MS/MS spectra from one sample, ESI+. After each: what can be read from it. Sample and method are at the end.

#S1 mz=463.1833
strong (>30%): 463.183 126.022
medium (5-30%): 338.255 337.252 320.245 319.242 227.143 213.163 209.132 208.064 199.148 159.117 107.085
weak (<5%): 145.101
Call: [M+Na]+ of C24H28N2O6, probably Diferuloyl putrescine, COc1cc(C=CC(=O)NCCCCNC(=O)C=Cc2ccc(O)c(OC)c2)ccc1O. Class: Cinnamic acids and derivatives. Another ion of the same compound would help confirm this. RT = 3.8 min

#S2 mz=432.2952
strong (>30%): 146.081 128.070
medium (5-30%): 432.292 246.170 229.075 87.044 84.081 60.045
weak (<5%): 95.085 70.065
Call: Ion formula probably C22H42NO7+. This scan alone may not settle the call. RT = 3.8 min

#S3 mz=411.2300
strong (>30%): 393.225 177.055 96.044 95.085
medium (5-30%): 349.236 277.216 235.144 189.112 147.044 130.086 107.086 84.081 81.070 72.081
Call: By mass alone: 96.044 C5H6NO+, 95.085 C7H11+, 84.081 C5H10N+. Often a marker: 84.081 (lysine or pipecolate immonium); isomers are possible. Formula: undetermined. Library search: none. RT = 3.8 min

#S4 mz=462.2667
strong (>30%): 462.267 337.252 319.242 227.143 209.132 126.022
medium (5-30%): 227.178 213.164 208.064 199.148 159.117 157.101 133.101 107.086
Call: Main product ions: 337.252 C24H33O+, 319.242 C24H31+, 227.143 C16H19O+, 209.132 C16H17+, 208.064 C7H14NO4S+, 126.022 C2H8NO3S+. Ion formula probably C26H40NO4S+. RT = 3.8 min

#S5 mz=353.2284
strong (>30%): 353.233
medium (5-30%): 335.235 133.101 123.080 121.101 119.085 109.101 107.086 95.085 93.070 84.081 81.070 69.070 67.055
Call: By mass alone: 95.085 C7H11+, 93.070 C7H9+, 84.081 C5H10N+. Often a marker: 84.081 (lysine or pipecolate immonium); isomers are possible. Formula: undetermined. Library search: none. RT = 3.8 min

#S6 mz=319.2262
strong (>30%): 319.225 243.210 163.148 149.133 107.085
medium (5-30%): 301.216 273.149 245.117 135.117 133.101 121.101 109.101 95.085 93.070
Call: Losses from the precursor: H2O to 301.216. By mass alone: 163.148 C12H19+, 149.133 C11H17+, 107.085 C8H11+. Formula: undetermined. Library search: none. RT = 3.8 min

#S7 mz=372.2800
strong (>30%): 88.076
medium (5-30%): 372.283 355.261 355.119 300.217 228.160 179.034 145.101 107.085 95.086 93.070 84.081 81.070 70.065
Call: By mass alone: 88.076 C4H10NO+, 81.070 C6H9+, 70.065 C4H8N+. Often a marker: 70.065 (proline immonium); isomers are possible. Formula: undetermined. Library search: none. RT = 3.8 min

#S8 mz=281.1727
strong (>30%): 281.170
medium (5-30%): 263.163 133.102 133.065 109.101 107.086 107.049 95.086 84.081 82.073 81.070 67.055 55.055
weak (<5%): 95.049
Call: Losses from the precursor: H2O to 263.163. By mass alone: 109.101 C8H13+, 95.086 C7H11+, 81.070 C6H9+. Tentative formulas, best first: C10H26N4O3P+ (score 0.58, explains 92%). If right, neutral C10H25N4O3P, [M+H]+. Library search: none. RT = 3.8 min

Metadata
Organism or sample type: Mus musculus
Acquired on: Q Exactive
Study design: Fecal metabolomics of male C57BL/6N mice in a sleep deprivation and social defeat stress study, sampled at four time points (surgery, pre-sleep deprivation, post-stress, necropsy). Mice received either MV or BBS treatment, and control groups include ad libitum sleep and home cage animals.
Sample metadata: latitude and longitude as deposited: 42.06 N, 87.67 W; method: C18 reverse phase, positive mode, Q Exactive; treatment: MV; sleep: sleep deprivation; material: stool; strain: C57BL/6N; time: post stress; extract: methanol-water (1:1)
Project: ONR Primary - Stool
